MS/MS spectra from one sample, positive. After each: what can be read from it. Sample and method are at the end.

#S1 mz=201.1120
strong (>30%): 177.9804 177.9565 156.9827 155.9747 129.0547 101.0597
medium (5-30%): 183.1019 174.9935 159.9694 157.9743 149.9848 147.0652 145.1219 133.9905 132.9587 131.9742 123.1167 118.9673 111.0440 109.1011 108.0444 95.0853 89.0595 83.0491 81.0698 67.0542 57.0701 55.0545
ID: Best ion formula, uncertain: C10H17O4+. Some main peaks are unassigned, so the spectrum may be mixed. RT 34.9 min.

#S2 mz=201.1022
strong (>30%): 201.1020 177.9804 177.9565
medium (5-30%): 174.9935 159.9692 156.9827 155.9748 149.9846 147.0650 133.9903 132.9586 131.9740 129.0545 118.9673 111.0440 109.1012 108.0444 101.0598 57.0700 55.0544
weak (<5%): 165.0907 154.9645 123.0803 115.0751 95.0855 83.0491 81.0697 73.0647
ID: By mass alone: 123.0803 C8H11O+, 109.1012 C8H13+, 108.0444 C6H6NO+, 95.0855 C7H11+, 83.0491 C5H7O+, 81.0697 C6H9+, 73.0647 C4H9O+, 57.0700 C4H9+, 55.0544 C4H7+. No formula scored well. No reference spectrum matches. RT 34.9 min.

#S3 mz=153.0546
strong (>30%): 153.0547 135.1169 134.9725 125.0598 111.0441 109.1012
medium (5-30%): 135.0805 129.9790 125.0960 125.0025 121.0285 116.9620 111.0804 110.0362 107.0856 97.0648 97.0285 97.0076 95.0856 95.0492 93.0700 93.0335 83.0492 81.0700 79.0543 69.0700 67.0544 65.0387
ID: Likely formula C8H8O3 ([M+H]+, ion C8H9O3+). RT 34.9 min.
Peak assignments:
  153.0547: C8H9O3+ (precursor)
  125.0598: C7H9O2+
  121.0285: C7H5O2+
  111.0441: C6H7O2+
  97.0648: C6H9O+
  97.0285: C5H5O2+
  95.0492: C6H7O+
  93.0335: C6H5O+
  83.0492: C5H7O+
  81.0700: C6H9+
  79.0543: C6H7+
  69.0700: C5H9+
  67.0544: C5H7+
  65.0387: C5H5+

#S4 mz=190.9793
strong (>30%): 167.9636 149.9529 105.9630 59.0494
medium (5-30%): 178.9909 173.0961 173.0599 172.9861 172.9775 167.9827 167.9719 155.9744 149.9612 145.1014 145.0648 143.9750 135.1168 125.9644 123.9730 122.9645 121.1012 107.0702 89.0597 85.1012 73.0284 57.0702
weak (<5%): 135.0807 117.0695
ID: No formula scored well. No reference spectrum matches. RT 34.9 min.

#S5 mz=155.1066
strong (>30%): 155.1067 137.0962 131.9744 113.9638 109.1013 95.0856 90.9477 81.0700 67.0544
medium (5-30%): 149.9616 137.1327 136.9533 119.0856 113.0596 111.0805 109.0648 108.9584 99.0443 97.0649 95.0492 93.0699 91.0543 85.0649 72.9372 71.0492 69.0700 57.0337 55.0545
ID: Likely formula C9H14O2 ([M+H]+, ion C9H15O2+). RT 34.9 min.
Chance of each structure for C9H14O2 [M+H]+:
  4-Oxo-2-nonenal, CCCCCC(=O)C=CC=O 0.12
  5-pentyl-3H-furan-2-one, CCCCCC1=CCC(=O)O1 0.10
  2-propan-2-ylcyclohexane-1,4-dione, CC(C)C1CC(=O)CCC1=O 0.03
  not listed 0.75
Peak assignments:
  155.1067: C9H15O2+ (precursor)
  137.0962: C9H13O+
  119.0856: C9H11+
  113.0596: C6H9O2+
  111.0805: C7H11O+
  109.1013: C8H13+
  109.0648: C7H9O+
  99.0443: C5H7O2+
  97.0649: C6H9O+
  95.0856: C7H11+
  95.0492: C6H7O+
  93.0699: C7H9+
  91.0543: C7H7+
  85.0649: C5H9O+
  81.0700: C6H9+
  71.0492: C4H7O+
  69.0700: C5H9+
  67.0544: C5H7+
  57.0337: C3H5O+
  55.0545: C4H7+

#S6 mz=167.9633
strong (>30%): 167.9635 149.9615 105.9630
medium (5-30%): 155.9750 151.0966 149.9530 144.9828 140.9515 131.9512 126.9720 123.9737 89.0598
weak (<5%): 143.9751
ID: Likely inorganic or metal-containing ion. RT 34.9 min.

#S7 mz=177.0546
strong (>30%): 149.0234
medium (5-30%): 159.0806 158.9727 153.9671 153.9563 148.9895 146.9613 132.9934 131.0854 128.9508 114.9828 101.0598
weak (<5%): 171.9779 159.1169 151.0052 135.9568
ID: Tentatively Monoethyl phthalate, CCOC(=O)c1ccccc1C(=O)O or a related isomer (C10H10O4, [M+H-H2O]+). RT 34.9 min.
Chance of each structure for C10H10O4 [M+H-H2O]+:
  Monoethyl phthalate, CCOC(=O)c1ccccc1C(=O)O 0.30
  not listed 0.70
Peak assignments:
  149.0234: C8H5O3+

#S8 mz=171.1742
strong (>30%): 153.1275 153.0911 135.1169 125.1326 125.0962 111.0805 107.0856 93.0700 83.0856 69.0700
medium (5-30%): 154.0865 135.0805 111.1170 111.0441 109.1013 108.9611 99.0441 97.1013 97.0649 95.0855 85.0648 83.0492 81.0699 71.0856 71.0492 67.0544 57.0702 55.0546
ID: Likely formula C11H22O ([M+H]+, ion C11H23O+). RT 35.0 min.

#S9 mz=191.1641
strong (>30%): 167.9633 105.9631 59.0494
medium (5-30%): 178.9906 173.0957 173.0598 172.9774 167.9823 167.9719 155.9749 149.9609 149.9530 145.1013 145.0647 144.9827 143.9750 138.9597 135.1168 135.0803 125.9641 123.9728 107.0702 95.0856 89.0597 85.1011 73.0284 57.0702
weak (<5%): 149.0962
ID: Likely formula C10H22O3 ([M+H]+, ion C10H23O3+). Some main peaks are unassigned, so the spectrum may be mixed. RT 35.0 min.

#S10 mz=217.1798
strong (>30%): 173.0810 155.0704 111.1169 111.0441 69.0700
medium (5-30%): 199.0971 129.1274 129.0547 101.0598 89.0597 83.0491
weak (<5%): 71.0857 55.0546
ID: Likely formula C12H24O3 ([M+H]+, ion C12H25O3+). RT 35.0 min.

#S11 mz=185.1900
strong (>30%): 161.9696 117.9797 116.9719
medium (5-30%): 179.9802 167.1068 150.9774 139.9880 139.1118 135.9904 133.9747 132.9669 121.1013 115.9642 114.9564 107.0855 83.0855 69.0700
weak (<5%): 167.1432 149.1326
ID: Likely formula C12H24O ([M+H]+, ion C12H25O+). Some main peaks are unassigned, so the spectrum may be mixed. RT 35.0 min.

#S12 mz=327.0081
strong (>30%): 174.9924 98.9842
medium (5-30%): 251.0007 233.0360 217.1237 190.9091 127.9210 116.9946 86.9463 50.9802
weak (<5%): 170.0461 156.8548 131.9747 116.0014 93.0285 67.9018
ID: Best ion formula, uncertain: C9H19Cl3O4P+. Likely class: Organic phosphoric acids and derivatives. RT 35.0 min.
Chance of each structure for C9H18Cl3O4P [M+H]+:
  Tris(1-chloro-2-propyl)phosphate, CC(CCl)OP(=O)(OC(C)CCl)OC(C)CCl 0.30
  Tris(2-chloropropyl) phosphate, CC(Cl)COP(=O)(OCC(C)Cl)OCC(C)Cl 0.04
  not listed 0.66

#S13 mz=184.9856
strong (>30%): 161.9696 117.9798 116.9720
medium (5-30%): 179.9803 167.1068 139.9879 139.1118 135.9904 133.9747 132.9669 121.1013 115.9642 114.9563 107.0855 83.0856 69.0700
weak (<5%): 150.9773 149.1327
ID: Likely inorganic or metal-containing ion. RT 35.0 min.

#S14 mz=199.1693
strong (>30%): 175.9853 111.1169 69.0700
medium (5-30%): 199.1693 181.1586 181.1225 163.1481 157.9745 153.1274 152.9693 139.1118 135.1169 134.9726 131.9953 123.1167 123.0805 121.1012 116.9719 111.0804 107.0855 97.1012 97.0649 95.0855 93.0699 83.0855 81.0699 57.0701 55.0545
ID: Likely formula C12H22O2 ([M+H]+, ion C12H23O2+). RT 35.0 min.
Peak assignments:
  199.1693: C12H23O2+ (precursor)
  181.1586: C12H21O+
  163.1481: C12H19+
  153.1274: C10H17O+
  139.1118: C9H15O+
  135.1169: C10H15+
  123.1167: C9H15+
  121.1012: C9H13+
  111.1169: C8H15+
  111.0804: C7H11O+
  107.0855: C8H11+
  97.1012: C7H13+
  97.0649: C6H9O+
  95.0855: C7H11+
  93.0699: C7H9+
  83.0855: C6H11+
  81.0699: C6H9+
  69.0700: C5H9+
  57.0701: C4H9+
  55.0545: C4H7+

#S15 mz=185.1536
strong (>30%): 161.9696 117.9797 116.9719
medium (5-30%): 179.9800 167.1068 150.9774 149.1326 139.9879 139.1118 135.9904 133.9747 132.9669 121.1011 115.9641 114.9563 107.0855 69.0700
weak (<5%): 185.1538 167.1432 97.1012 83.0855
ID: Best ion formula, uncertain: C11H21O2+. This ion alone may not settle the call. Some main peaks are unassigned, so the spectrum may be mixed. RT 35.0 min.

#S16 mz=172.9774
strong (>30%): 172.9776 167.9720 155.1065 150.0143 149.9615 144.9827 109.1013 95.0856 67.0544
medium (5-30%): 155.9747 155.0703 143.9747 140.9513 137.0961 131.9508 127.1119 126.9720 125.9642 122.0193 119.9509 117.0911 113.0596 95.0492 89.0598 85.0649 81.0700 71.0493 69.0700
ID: Losses from the precursor: CO to 144.9827, CH4O to 140.9513, CH2O2 to 126.9720. No formula scored well. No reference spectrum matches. RT 35.0 min.

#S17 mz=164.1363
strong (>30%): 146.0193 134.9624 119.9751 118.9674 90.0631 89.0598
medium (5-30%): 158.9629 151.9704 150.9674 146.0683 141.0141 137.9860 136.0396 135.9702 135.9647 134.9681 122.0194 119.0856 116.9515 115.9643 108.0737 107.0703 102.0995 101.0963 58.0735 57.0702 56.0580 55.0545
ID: Losses from the precursor: C4H8 to 108.0737. No formula scored well. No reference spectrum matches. RT 35.0 min.

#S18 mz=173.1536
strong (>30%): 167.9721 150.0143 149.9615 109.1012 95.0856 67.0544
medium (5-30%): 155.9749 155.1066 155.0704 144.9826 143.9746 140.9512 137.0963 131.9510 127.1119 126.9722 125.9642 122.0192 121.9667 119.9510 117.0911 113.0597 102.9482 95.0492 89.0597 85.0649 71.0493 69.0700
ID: Likely formula C10H20O2 ([M+H]+, ion C10H21O2+). Some main peaks are unassigned, so the spectrum may be mixed. RT 35.0 min.

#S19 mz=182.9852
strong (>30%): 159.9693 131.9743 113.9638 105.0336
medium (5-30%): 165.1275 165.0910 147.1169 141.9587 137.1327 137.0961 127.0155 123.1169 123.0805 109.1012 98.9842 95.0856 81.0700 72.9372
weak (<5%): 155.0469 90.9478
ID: Likely iron adduct ion: FeC5H7N2O2+. RT 35.0 min.

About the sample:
Run type: blank
Method: laboratory 24
Study: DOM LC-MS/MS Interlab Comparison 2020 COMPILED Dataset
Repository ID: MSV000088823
